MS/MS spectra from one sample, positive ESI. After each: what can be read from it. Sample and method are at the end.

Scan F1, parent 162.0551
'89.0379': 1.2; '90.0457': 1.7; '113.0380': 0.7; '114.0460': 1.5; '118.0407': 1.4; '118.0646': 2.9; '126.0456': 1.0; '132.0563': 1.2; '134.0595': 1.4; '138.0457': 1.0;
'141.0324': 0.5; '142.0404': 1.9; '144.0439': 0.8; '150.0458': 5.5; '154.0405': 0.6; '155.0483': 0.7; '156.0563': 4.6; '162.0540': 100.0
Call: Ion formula C9H8NO2+; adduct and structure open. Retention time: 932 s.

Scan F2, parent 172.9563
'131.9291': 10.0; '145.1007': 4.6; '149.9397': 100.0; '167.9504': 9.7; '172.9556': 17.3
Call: Likely inorganic or metal-containing ion. Retention time: 859 s.

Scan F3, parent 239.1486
'89.0591': 100.0 C4H9O2+; '107.0697': 8.4 C4H11O3+; '130.0854': 4.5; '133.0853': 67.5 C6H13O3+; '151.0959': 7.1 C6H15O4+; '161.0956': 5.6; '161.1319': 4.5; '165.0901': 5.8; '177.1118': 5.9 C8H17O4+; '179.0700': 5.7;
'179.1059': 10.7; '193.0863': 4.4; '193.1212': 7.9; '193.1573': 4.4; '195.1220': 5.2 C8H19O5+; '207.0992': 8.3; '221.1164': 9.2; '221.1520': 11.0; '239.1461': 40.6 C10H23O6+ (precursor)
Call: [M+H]+ of C10H22O6; probably pentaethylene glycol, OCCOCCOCCOCCOCCO or a near isomer. Retention time: 901 s.
Candidates for C10H22O6 [M+H]+, with the chance of each: pentaethylene glycol, OCCOCCOCCOCCOCCO 0.42; something else 0.58

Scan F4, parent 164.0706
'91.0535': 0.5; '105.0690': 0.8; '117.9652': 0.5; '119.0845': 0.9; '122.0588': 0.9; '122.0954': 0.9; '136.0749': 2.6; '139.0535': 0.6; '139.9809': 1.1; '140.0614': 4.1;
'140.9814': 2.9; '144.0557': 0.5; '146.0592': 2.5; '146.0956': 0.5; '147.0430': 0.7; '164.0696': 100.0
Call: Best ion formula, uncertain: C9H10NO2+. Retention time: 868 s.

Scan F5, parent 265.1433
'117.0544': 25.5 C5H9O3+; '121.1012': 28.4 C9H13+; '135.0796': 38.0 C9H11O+; '145.1014': 25.1 C11H13+; '149.0959': 29.7 C10H13O+; '177.0896': 32.9 C11H13O2+; '187.1122': 30.0; '191.0707': 29.2; '191.1052': 58.5 C12H15O2+; '201.1262': 34.7 C14H17O+;
'204.1390': 30.1; '205.0839': 55.9 C12H13O3+; '205.1213': 63.2 C13H17O2+; '205.1578': 34.8; '219.0990': 45.0; '219.1373': 70.7 C14H19O2+; '223.1118': 27.0; '233.1164': 35.7 C14H17O3+; '233.1505': 33.4; '247.0923': 35.3;
'247.1311': 100.0 C15H19O3+; '247.1671': 71.8
Call: Ion C15H21O4+, likely [M+H]+ of C15H20O4; structure open. Retention time: 924 s.

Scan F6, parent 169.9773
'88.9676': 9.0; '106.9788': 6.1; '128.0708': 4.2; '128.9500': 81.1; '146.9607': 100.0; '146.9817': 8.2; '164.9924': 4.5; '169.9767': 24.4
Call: Likely inorganic or metal-containing ion. Retention time: 857 s.

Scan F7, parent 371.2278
'89.0591': 100.0 C4H9O2+; '109.1005': 10.2 C8H13+; '115.0746': 9.1 C6H11O2+; '133.0853': 84.3 C6H13O3+; '135.1162': 13.4 C10H15+; '147.1162': 12.2 C11H15+; '149.1317': 14.4 C11H17+; '161.1317': 12.8 C12H17+; '175.1473': 11.2 C13H19+; '177.1115': 14.3 C8H17O4+;
'189.1625': 10.3 C14H21+; '201.1634': 9.9 C15H21+; '215.1784': 17.3; '229.1938': 10.8; '235.1687': 17.3 C15H23O2+; '243.2087': 11.7; '249.1836': 9.3; '261.1839': 19.7; '275.1995': 14.1; '289.2147': 9.2;
'321.2555': 9.9; '339.2665': 17.3
Call: Tentatively Octaethylene glycol, OCCOCCOCCOCCOCCOCCOCCOCCO (C16H34O9, [M+H]+). Retention time: 935 s.
Candidates for C16H34O9 [M+H]+, with the chance of each: Octaethylene glycol, OCCOCCOCCOCCOCCOCCOCCOCCO 0.53; something else 0.47

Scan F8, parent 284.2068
'88.1090': 4.1; '89.0591': 55.8 C4H9O2+; '90.0629': 4.9; '90.0764': 5.4; '91.0926': 4.4; '112.9776': 4.5; '133.0853': 78.1 C6H13O3+; '134.0890': 7.1; '137.8610': 5.2; '151.0968': 10.7;
'177.1122': 11.9; '195.1240': 7.4; '224.1275': 5.0; '239.1479': 100.0 C10H23O6+; '252.1236': 7.8; '265.2062': 6.1
Call: Ion C12H30NO6+, likely [M+NH4]+ of C12H26O6; structure open. A better scan would help confirm this. Retention time: 890 s.
Candidates for C12H26O6 [M+NH4]+, with the chance of each: 3,6,9,12,15-Pentaoxaheptadecan-1-ol, CCOCCOCCOCCOCCOCCO 0.44; something else 0.56

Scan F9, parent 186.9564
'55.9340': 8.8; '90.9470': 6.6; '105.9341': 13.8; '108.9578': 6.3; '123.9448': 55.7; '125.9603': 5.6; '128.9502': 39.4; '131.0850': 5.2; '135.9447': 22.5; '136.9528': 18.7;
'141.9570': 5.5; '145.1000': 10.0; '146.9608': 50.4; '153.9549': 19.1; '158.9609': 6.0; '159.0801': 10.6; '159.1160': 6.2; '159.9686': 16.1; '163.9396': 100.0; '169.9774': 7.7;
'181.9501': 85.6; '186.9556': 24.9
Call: Likely inorganic or metal-containing ion. Retention time: 850 s.

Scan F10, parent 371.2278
'89.0591': 100.0 C4H9O2+; '95.0850': 7.5 C7H11+; '107.0697': 8.3 C4H11O3+; '115.0747': 9.5 C6H11O2+; '133.0854': 83.9 C6H13O3+; '135.1162': 11.5 C10H15+; '147.1158': 8.5 C11H15+; '149.1322': 8.5 C11H17+; '161.1319': 7.5 C12H17+; '163.1481': 7.0 C12H19+;
'175.1468': 7.7 C13H19+; '177.1119': 14.3 C8H17O4+; '189.1630': 8.4 C14H21+; '201.1625': 7.8 C15H21+; '215.1784': 13.4; '229.1939': 7.3; '235.1685': 13.0 C15H23O2+; '243.2093': 7.5; '261.1837': 16.0; '275.2000': 13.4;
'321.2547': 7.8; '339.2670': 16.1
Call: Best ion formula, uncertain: C16H35O9+. Retention time: 908 s.

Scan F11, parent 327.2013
'89.0591': 100.0 C4H9O2+; '98.9835': 13.7; '107.0695': 7.8 C4H11O3+; '130.0859': 4.0; '133.0854': 88.5 C6H13O3+; '174.9919': 4.9; '177.1112': 15.5 C8H17O4+; '253.0861': 4.8; '280.8170': 6.5; '295.0972': 7.0;
'327.1977': 5.1 C14H31O8+ (precursor)
Call: [M+H]+ of C14H30O8; probably heptaethylene glycol, OCCOCCOCCOCCOCCOCCOCCO or a near isomer. Retention time: 853 s.
Candidates for C14H30O8 [M+H]+, with the chance of each: heptaethylene glycol, OCCOCCOCCOCCOCCOCCOCCO 0.44; something else 0.56

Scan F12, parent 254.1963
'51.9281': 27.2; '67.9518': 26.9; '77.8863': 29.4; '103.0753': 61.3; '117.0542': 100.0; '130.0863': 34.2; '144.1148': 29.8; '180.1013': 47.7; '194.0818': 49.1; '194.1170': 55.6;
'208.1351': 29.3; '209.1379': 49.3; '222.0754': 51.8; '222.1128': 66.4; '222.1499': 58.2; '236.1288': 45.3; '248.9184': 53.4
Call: Best ion formula, uncertain: C11H28NO5+. A better scan would help confirm this. Retention time: 894 s.

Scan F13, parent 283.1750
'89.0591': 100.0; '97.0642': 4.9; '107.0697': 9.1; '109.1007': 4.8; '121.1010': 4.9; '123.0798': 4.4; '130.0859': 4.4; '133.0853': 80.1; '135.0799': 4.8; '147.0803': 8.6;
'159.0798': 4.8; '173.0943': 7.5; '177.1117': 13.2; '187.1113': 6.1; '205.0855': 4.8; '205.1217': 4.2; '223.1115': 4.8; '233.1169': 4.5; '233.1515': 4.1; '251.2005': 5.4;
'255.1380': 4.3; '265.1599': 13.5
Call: Candidate ion formulas, none certain: C12H27O7+ 0.60. If right, neutral C12H26O7, [M+H]+. If C12H27O7+: main product ions: 177.1117 C8H17O4+, 147.0803 C10H11O+, 135.0799 C9H11O+, 133.0853 C6H13O3+, 123.0798 C8H11O+, 121.1010 C9H13+, 109.1007 C8H13+, 107.0697 C4H11O3+, 97.0642 C6H9O+, 89.0591 C4H9O2+. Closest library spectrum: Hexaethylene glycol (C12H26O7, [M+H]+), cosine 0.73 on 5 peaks; too weak to name it. Retention time: 904 s.

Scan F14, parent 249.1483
'133.1005': 5.4 C10H13+; '145.1003': 5.5 C11H13+; '147.1160': 5.9 C11H15+; '157.1003': 5.8 C12H13+; '161.0950': 7.2 C11H13O+; '175.0751': 7.0 C11H11O2+; '175.1115': 10.7 C12H15O+; '175.1473': 6.7 C13H19+; '189.0539': 6.4; '189.0899': 17.5 C12H13O2+;
'189.1261': 14.2 C13H17O+; '189.1631': 8.1; '203.1060': 14.6 C13H15O2+; '203.1421': 14.2 C14H19O+; '207.0998': 6.7 C12H15O3+; '217.1214': 10.1 C14H17O2+; '221.1017': 14.5; '231.0651': 7.8; '231.1005': 20.6; '231.1366': 17.8 C15H19O2+;
'231.1727': 14.0; '249.1458': 100.0 C15H21O3+ (precursor)
Call: Ion C15H21O3+, likely [M+H]+ of C15H20O3; structure open. Retention time: 925 s.

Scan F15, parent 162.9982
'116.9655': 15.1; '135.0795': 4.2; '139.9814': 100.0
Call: Likely inorganic or metal-containing ion. Retention time: 854 s.

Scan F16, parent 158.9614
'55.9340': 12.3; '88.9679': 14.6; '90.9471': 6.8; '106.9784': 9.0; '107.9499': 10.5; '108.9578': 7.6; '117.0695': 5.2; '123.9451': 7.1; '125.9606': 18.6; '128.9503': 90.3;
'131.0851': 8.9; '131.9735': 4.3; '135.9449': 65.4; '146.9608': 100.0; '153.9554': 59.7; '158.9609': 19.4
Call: Likely inorganic or metal-containing ion. Retention time: 879 s.

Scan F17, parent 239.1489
'89.0591': 100.0 C4H9O2+; '107.0697': 9.9 C4H11O3+; '133.0852': 67.2 C6H13O3+; '151.0958': 7.0 C6H15O4+; '177.1114': 7.2 C8H17O4+; '179.1051': 6.4; '195.1210': 4.5 C8H19O5+; '207.1000': 4.8; '218.9285': 5.9; '221.1147': 6.0;
'221.1534': 4.8; '233.8925': 4.2; '239.1455': 24.1 C10H23O6+ (precursor)
Call: [M+H]+ of C10H22O6; probably pentaethylene glycol, OCCOCCOCCOCCOCCO or a near isomer. Retention time: 861 s.
Candidates for C10H22O6 [M+H]+, with the chance of each: pentaethylene glycol, OCCOCCOCCOCCOCCO 0.43; something else 0.57

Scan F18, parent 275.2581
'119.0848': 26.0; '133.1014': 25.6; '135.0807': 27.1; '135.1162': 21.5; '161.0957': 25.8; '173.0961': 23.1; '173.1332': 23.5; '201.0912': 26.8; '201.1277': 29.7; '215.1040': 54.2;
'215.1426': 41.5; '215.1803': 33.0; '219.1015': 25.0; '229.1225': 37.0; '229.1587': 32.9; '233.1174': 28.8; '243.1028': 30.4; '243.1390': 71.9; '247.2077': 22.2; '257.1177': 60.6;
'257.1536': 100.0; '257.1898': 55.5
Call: Not annotated. Retention time: 876 s.

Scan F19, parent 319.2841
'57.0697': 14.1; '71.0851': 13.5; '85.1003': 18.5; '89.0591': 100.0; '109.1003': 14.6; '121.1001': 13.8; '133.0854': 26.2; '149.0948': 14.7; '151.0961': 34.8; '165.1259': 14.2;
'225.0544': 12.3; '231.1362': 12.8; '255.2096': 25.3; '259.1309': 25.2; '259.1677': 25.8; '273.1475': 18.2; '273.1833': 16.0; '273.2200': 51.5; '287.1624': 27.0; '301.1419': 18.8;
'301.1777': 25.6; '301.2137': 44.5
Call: [M+H]+ of C18H38O4; probably Triethylene Glycol Monododecyl Ether, CCCCCCCCCCCCOCCOCCOCCO or a near isomer. Retention time: 905 s.

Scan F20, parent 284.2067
'68.8787': 7.0; '79.8819': 6.8; '89.0203': 6.8; '89.0592': 87.3 C4H9O2+; '90.0626': 20.4; '130.9147': 7.2; '133.0852': 98.1 C6H13O3+; '134.0883': 16.8; '140.9950': 6.7; '144.1328': 6.7;
'151.0964': 12.2 C6H15O4+; '177.1117': 19.5; '178.1146': 7.8; '198.8532': 10.1; '208.8196': 7.7; '239.1482': 100.0 C10H23O6+; '252.1220': 14.0; '256.1702': 7.4; '260.8087': 6.7; '261.0422': 8.1;
'266.2339': 6.8; '278.8210': 35.0
Call: Best ion formula, uncertain: C12H30NO6+. This spectrum alone may not be enough to confirm it. Retention time: 851 s.

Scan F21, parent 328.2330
'52.9998': 5.3; '58.9811': 4.8; '66.8963': 5.2; '89.0592': 84.6 C4H9O2+; '90.0630': 9.7; '98.9835': 5.7; '110.9360': 5.9; '117.0539': 19.9 C5H9O3+; '133.0854': 100.0 C6H13O3+; '134.0889': 11.1;
'136.0069': 4.8; '149.9919': 5.7; '158.1168': 8.6 C8H16NO2+; '169.0389': 5.3; '177.1115': 29.4 C8H17O4+; '195.1216': 8.2 C8H19O5+; '196.0585': 5.1; '239.1481': 11.8 C10H23O6+; '264.1237': 5.9; '283.1741': 81.2 C12H27O7+;
'293.3242': 5.3
Call: Tentatively CCOCCOCCOCCOCCOCCOCCO (C14H30O7, [M+NH4]+). Retention time: 866 s.
Candidates for C14H30O7 [M+NH4]+, with the chance of each: CCOCCOCCOCCOCCOCCOCCO 0.60; something else 0.40

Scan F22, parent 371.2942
'89.0591': 62.6; '109.1008': 6.7 C8H13+; '115.0749': 6.4 C6H11O2+; '133.0853': 53.1; '135.1162': 8.4 C10H15+; '147.1161': 6.6 C11H15+; '149.1321': 8.7 C11H17+; '161.1320': 8.0 C12H17+; '163.1474': 5.9 C12H19+; '175.1472': 6.3 C13H19+;
'177.1120': 10.4; '189.1626': 6.4 C14H21+; '201.1631': 7.2 C15H21+; '215.1785': 10.9 C16H23+; '229.1572': 5.9 C16H21O+; '235.1687': 9.6 C15H23O2+; '243.2102': 6.0 C18H27+; '261.1838': 10.7 C17H25O2+; '275.1996': 11.3 C18H27O2+; '321.2568': 7.2 C24H33+;
'339.2661': 9.8 C24H35O+; '371.2930': 100.0 C25H39O2+ (precursor)
Call: [M+H-2H2O]+ of C25H42O4; probably Methyl Deoxycholate, COC(=O)CCC(C)C1CCC2C3CCC4CC(O)CCC4(C)C3CC(O)C12C or a near isomer. Retention time: 923 s.
Candidates for C25H42O4 [M+H-2H2O]+, with the chance of each: Methyl Deoxycholate, COC(=O)CCC(C)C1CCC2C3CCC4CC(O)CCC4(C)C3CC(O)C12C 0.13; COC(=O)CCC(C)C1CCC2C3C(O)CC4CC(O)CCC4(C)C3CCC12C 0.04; something else 0.83

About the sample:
Mass spectrometer: LTQ Orbitrap Elite
Run type: blank
Dataset: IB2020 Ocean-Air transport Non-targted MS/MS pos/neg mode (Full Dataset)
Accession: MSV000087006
